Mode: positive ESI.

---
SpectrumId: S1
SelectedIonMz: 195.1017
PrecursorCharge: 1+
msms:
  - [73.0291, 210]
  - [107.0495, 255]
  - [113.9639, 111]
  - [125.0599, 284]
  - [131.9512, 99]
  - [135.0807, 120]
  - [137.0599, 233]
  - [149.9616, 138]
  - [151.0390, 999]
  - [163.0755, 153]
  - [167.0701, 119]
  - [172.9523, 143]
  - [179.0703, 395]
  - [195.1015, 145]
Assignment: Precursor loses C2H4 to 167.0701, CH4O to 163.0755, C2H4O2 to 135.0807. C11H15O3+; most likely C11H14O3 as [M+H]+. No structure assigned. Confidence 0.73. Retention time: 2.2 min.

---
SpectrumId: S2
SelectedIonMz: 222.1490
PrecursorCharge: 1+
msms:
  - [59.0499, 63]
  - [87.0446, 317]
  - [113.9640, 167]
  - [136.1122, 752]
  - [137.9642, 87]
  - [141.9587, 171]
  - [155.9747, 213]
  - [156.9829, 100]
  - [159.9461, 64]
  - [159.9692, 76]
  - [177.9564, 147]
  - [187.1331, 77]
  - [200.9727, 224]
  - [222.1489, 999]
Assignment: Ion formula probably C13H20NO2+. Retention time: 2.1 min.

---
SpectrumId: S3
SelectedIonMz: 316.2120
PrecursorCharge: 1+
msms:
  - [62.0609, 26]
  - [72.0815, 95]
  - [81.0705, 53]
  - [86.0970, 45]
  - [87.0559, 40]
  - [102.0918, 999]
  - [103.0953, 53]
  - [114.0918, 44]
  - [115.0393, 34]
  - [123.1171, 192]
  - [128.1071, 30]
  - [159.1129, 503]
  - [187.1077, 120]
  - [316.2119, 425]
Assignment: Ion formula probably C16H30NO5+. A better scan would help confirm this. Confidence 0.75. Retention time: 2.1 min.

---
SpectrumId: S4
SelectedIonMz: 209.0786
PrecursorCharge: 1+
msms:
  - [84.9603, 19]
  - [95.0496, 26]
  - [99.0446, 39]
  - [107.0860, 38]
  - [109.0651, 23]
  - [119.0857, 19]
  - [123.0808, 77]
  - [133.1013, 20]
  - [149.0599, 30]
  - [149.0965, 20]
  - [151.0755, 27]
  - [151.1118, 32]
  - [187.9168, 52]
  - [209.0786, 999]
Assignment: Small ions: 123.0808 C8H11O+, 107.0860 C8H11+, 99.0446 C5H7O2+. Retention time: 2.3 min.

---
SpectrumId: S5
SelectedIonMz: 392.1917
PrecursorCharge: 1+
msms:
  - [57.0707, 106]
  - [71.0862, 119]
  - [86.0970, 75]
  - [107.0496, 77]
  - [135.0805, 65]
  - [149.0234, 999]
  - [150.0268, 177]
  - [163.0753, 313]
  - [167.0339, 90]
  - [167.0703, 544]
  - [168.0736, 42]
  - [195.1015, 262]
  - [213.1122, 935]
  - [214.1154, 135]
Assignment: Tentatively Dihydrosyringin, COc1cc(CCCO)cc(OC)c1OC1OC(CO)C(O)C(O)C1O or a related isomer (C17H26O9, [M+NH4]+). Confidence 0.52. Retention time: 2.2 min.
Structure candidates for C17H26O9 [M+NH4]+, most likely first: 34% Dihydrosyringin, COc1cc(CCCO)cc(OC)c1OC1OC(CO)C(O)C(O)C1O; 66% not listed

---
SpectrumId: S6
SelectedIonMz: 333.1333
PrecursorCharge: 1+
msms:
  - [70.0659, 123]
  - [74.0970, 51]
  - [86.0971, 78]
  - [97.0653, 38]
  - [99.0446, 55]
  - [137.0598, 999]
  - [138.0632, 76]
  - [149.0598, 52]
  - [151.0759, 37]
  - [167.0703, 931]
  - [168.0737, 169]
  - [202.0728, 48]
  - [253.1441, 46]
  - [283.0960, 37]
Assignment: The ion at 167.0703 would be the monomer if this is a proton-bound dimer. Small ions: 99.0446 C5H7O2+, 86.0971 C5H12N+, 74.0970 C4H12N+. Retention time: 2.2 min.

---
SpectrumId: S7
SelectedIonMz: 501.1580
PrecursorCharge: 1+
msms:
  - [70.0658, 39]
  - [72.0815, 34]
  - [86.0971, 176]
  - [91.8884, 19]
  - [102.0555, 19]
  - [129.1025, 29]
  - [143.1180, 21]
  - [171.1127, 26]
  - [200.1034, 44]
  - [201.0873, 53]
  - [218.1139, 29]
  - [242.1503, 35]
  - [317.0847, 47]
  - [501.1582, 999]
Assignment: Small ions: 143.1180 C7H15N2O+, 129.1025 C6H13N2O+, 86.0971 C5H12N+. Commonly read as 86.0971 (leucine or isoleucine immonium), though other structures fit. Retention time: 2.2 min.

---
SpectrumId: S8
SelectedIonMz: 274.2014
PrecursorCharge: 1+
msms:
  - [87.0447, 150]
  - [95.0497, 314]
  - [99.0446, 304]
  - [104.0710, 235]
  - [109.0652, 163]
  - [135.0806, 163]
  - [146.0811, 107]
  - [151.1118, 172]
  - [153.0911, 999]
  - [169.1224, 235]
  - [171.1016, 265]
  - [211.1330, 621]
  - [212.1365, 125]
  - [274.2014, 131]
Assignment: Ion formula probably C14H28NO4+. Confidence 0.72. Retention time: 2.3 min.

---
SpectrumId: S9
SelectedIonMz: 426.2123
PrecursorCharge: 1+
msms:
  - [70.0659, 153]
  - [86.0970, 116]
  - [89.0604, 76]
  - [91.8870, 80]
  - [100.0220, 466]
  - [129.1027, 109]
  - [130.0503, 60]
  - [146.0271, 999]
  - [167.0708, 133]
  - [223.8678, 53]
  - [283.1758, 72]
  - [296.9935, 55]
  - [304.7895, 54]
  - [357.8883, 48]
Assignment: Ion formula probably C21H32NO8+. A better scan would help confirm this. Much of the strong signal is not assigned to this ion. Retention time: 2.2 min.

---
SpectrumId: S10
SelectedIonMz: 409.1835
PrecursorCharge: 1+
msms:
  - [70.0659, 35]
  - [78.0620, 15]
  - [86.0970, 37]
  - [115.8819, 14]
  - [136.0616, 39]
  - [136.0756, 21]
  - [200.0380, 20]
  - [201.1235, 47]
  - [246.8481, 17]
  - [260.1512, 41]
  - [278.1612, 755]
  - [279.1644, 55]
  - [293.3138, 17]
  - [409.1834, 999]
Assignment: Composition C19H30NaO8+; not identified further. Another ion of the same compound would help confirm this. Retention time: 2.3 min.

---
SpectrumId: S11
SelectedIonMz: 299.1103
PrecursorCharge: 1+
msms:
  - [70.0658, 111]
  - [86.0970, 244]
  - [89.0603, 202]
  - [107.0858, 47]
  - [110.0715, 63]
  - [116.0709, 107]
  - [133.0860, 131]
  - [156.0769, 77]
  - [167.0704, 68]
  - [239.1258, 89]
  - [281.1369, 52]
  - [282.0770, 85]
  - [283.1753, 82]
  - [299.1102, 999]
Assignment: Small ions: 133.0860 C6H13O3+, 89.0603 C4H9O2+, 86.0970 C5H12N+. Commonly read as 133.0860 (polyethylene glycol unit), 89.0603 (polyethylene glycol unit), 86.0970 (leucine or isoleucine immonium), though other structures fit. Ranked ion formulas (unconfirmed): C10H15N6O5+ 0.09. Retention time: 2.2 min.

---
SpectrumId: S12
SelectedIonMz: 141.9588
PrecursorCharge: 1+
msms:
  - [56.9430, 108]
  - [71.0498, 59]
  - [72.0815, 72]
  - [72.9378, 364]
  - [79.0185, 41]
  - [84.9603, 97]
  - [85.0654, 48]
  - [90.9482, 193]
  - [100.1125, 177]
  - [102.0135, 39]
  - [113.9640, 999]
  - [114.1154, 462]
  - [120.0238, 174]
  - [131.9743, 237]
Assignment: Likely inorganic or metal-containing ion. Confidence 0.80. Retention time: 2.1 min.

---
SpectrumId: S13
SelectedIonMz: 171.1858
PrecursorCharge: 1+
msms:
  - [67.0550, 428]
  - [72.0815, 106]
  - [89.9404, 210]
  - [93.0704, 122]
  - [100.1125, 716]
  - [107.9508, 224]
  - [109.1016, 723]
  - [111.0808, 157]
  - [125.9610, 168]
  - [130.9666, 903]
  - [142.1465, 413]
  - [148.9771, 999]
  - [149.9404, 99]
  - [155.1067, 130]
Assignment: C10H23N2+; most likely C10H22N2 as [M+H]+. No structure assigned. Much of the strong signal is not assigned to this ion. Retention time: 2.1 min.

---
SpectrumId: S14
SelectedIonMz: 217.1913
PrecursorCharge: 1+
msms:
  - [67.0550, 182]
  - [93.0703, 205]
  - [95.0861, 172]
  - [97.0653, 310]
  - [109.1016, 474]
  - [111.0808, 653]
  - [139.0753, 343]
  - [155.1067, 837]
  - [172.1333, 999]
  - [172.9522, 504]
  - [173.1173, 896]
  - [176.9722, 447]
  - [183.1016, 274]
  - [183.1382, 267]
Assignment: Precursor loses C2H7N to 172.1333. Ion formula probably C11H25N2O2+. Much of the strong signal is not assigned to this ion. Retention time: 2.3 min.

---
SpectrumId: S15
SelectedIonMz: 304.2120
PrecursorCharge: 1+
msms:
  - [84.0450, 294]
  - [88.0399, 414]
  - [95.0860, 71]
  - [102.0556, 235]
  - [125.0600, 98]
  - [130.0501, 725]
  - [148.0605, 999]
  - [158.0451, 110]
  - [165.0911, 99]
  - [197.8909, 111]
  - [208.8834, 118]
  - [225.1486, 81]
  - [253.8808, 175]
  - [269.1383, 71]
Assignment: Ion formula probably C15H30NO5+. Confidence 0.78. Retention time: 2.1 min.

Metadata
Source: Homo sapiens
MS platform: Q Exactive
Study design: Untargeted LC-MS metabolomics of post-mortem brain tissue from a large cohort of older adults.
Material: brain tissue
Dataset: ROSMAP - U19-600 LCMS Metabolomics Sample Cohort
Keywords: brain
Repository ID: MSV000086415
